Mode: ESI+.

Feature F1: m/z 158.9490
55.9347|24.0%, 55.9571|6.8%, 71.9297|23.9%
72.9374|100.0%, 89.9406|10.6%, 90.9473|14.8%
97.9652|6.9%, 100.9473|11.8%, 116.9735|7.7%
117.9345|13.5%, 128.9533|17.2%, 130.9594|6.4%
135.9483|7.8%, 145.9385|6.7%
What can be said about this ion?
Reads as inorganic or metal-containing ion. Estimated probability 0.80. Elutes at 27.7 min.

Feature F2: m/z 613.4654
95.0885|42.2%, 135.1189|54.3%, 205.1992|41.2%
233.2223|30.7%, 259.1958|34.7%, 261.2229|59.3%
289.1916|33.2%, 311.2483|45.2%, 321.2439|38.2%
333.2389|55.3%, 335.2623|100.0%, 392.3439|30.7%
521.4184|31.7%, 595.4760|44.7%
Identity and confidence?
Tentative composition C35H65O8+. Elutes at 23.5 min.

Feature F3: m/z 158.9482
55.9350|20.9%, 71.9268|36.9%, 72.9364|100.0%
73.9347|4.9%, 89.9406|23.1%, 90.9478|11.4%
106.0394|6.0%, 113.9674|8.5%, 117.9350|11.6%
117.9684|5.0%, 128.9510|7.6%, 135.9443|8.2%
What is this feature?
Reads as inorganic or metal-containing ion. Estimated probability 0.80. Elutes at 27.8 min.

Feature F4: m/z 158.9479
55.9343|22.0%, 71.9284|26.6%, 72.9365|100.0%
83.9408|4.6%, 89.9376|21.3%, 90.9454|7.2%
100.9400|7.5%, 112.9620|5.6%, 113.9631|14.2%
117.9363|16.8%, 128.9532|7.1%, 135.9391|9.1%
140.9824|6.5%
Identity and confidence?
Reads as inorganic or metal-containing ion. Estimated probability 0.80. Elutes at 27.7 min.

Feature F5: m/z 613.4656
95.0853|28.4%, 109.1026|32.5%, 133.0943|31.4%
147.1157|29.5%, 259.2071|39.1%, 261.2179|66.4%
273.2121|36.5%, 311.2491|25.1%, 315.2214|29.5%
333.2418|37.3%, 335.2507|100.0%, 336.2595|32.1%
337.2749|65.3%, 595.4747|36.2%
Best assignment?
Tentative composition C35H65O8+. A better scan would help confirm this. Elutes at 23.5 min.

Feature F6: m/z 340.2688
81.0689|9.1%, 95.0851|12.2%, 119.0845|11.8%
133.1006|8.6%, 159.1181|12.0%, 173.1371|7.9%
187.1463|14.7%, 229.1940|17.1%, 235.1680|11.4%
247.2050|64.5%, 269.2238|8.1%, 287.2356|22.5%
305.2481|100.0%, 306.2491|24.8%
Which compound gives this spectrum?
Tentative composition C16H38NO6+. The call may need more than this one scan. Some main peaks are unassigned, so the spectrum may be mixed. Elutes at 12.9 min.

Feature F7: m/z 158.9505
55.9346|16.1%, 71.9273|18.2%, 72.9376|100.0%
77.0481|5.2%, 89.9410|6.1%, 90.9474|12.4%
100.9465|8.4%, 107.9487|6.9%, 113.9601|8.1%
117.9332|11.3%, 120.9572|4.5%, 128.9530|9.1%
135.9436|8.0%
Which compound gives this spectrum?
Reads as inorganic or metal-containing ion. Estimated probability 0.80. Elutes at 27.8 min.

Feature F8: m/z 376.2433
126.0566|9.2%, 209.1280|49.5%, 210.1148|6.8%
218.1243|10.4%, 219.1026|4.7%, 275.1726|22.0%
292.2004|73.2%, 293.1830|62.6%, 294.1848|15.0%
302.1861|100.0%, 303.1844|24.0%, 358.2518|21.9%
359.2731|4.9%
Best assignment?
Tentative composition C22H34NO4+. A better scan would help confirm this. Estimated probability 0.60. Elutes at 12.9 min.
Fragment ions: 126.0566 C6H8NO2+ | 219.1026 C13H15O3+

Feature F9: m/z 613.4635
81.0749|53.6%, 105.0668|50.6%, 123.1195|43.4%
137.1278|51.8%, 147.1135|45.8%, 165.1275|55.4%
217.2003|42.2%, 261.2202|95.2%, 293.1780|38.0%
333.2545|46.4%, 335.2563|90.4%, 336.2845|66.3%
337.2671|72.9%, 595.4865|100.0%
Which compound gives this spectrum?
Tentative composition C35H65O8+. A better scan would help confirm this. Elutes at 23.5 min.

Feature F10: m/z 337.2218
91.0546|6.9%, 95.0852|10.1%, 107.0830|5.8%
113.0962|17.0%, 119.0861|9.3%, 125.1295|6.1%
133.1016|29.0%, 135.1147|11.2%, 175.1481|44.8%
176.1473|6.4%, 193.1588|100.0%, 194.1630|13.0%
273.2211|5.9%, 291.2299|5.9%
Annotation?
Tentative composition C17H29N4O3+. The call may need more than this one scan. Estimated probability 0.57. Elutes at 13.1 min.
Fragment ions: 91.0546 C7H7+ | 95.0852 C7H11+ | 107.0830 C3H11N2O2+ | 113.0962 C7H13O+ | 119.0861 C9H11+ | 133.1016 C10H13+ | 175.1481 C13H19+ | 193.1588 C13H21O+

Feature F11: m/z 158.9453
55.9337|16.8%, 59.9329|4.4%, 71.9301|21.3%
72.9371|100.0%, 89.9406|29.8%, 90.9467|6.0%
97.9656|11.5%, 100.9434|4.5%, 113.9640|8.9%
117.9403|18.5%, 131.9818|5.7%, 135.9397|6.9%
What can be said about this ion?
Reads as inorganic or metal-containing ion. Estimated probability 0.80. Elutes at 27.8 min.

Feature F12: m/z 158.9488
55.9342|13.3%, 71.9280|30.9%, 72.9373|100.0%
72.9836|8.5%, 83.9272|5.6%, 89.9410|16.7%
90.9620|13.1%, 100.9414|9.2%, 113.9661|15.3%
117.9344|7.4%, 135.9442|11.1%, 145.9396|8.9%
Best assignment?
Reads as inorganic or metal-containing ion. Estimated probability 0.80. Elutes at 27.7 min.

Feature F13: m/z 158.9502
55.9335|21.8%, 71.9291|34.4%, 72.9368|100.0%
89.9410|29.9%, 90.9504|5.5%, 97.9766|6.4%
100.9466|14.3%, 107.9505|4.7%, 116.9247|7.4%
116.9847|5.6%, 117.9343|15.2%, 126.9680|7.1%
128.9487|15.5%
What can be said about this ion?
Reads as inorganic or metal-containing ion. Estimated probability 0.80. Elutes at 27.8 min.

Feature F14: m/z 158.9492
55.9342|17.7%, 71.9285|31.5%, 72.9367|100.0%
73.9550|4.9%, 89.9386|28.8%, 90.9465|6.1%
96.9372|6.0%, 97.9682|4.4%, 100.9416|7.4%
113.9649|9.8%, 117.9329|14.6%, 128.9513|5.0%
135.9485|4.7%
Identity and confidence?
Reads as inorganic or metal-containing ion. Estimated probability 0.80. Elutes at 27.8 min.

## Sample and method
Organism: Eremophila perglandulosa
Acquired on: micrOTOF-Q II
Preparation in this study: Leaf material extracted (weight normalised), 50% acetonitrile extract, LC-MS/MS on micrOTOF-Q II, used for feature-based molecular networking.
Run details: material: leaf extract; phylogenetic clade: h; setting: eremean
Title: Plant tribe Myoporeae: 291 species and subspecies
